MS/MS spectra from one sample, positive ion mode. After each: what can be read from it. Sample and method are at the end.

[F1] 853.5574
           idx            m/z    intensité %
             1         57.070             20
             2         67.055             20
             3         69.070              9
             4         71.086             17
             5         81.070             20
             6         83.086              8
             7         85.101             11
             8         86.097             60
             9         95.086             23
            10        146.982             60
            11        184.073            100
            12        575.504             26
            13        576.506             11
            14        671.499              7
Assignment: Formula: undetermined. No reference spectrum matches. RT = 7.1 min

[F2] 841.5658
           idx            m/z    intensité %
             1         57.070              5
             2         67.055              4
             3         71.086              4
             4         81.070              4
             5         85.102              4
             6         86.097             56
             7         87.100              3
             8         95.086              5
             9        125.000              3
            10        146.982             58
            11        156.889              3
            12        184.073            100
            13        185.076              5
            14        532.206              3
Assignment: Formula: undetermined. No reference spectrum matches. RT = 7.1 min

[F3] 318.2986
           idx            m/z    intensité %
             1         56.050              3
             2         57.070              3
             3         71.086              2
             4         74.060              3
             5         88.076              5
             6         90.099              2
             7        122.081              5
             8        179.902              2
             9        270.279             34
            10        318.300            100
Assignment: Tentatively N,N-bis(2-hydroxyethyl)tetradecan-1-amine oxide, CCCCCCCCCCCCCC[N+]([O-])(CCO)CCO or a related isomer (C18H39NO3, [M+H]+). Confidence 0.67. RT = 5.8 min.
Ranked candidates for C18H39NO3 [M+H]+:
- N,N-bis(2-hydroxyethyl)tetradecan-1-amine oxide, CCCCCCCCCCCCCC[N+]([O-])(CCO)CCO: 0.67
- other: 0.33
Annotated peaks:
- 56.050: C3H6N+
- 57.070: C4H9+
- 71.086: C5H11+
- 74.060: C3H8NO+
- 88.076: C4H10NO+
- 122.081: C4H12NO3+
- 270.279: C17H36NO+
- 318.300: C18H40NO3+ (precursor)

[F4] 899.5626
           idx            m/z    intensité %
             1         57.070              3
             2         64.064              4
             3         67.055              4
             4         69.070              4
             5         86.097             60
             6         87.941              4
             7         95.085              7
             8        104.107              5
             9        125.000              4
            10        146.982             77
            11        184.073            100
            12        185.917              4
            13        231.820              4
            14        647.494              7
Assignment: Formula: undetermined. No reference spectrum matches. RT = 6.9 min

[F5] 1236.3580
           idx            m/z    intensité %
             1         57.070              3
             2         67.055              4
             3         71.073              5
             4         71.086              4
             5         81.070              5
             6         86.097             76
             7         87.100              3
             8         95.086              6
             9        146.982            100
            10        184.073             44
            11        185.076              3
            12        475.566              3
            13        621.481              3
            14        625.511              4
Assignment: Formula: undetermined. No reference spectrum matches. RT = 7.9 min

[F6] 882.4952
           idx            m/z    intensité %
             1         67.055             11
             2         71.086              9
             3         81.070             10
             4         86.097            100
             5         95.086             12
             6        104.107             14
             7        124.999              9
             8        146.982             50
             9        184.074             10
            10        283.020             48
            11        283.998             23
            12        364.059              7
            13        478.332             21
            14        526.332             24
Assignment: Formula: undetermined. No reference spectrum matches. RT = 6.9 min

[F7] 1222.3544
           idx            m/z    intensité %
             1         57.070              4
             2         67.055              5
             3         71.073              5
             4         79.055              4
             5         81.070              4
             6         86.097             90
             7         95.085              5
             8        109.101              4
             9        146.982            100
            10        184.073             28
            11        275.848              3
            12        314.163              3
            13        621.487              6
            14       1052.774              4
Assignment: Formula: undetermined. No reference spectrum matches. RT = 7.0 min

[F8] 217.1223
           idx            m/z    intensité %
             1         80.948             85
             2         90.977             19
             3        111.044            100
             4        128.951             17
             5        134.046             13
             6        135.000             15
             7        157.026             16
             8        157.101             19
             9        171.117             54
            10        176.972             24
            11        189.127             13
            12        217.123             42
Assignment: The ion is C14H17O2+. A better scan would help confirm this. RT = 5.0 min

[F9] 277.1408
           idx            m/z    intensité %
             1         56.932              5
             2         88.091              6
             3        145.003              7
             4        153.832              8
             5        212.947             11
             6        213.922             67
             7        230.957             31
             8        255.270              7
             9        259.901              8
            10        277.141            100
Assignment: Tentative composition C12H17N6O2+. Another ion of the same compound would help confirm this. Much of the strong signal is not assigned to this ion. RT = 3.2 min

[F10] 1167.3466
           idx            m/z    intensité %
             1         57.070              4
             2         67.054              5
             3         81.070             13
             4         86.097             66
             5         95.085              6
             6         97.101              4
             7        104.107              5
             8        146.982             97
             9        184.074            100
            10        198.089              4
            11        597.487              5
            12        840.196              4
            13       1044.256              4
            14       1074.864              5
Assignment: Formula: undetermined. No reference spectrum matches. RT = 8.2 min

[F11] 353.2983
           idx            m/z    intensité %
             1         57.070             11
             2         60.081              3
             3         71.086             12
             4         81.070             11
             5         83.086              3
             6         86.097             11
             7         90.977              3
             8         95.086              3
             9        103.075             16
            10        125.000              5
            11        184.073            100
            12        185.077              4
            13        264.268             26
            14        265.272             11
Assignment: Formula: undetermined. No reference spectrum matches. RT = 7.5 min

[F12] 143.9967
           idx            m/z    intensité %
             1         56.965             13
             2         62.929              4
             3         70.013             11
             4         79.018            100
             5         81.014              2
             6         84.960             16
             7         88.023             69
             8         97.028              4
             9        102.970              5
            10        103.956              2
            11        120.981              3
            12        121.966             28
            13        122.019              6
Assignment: Likely inorganic or metal-containing ion. A better scan would help confirm this. Confidence 0.77. RT = 6.0 min

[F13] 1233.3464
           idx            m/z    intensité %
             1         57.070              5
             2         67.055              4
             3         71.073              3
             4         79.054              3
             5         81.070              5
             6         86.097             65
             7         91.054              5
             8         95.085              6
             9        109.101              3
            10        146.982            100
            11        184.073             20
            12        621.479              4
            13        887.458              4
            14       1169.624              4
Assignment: Formula: undetermined. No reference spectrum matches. RT = 7.8 min

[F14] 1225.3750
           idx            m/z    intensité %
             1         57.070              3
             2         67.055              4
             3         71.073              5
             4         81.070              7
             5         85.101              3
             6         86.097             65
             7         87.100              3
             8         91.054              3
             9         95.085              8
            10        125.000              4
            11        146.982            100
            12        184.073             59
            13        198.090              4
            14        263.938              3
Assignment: Formula: undetermined. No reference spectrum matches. RT = 7.6 min

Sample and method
Sample: a blank or control run
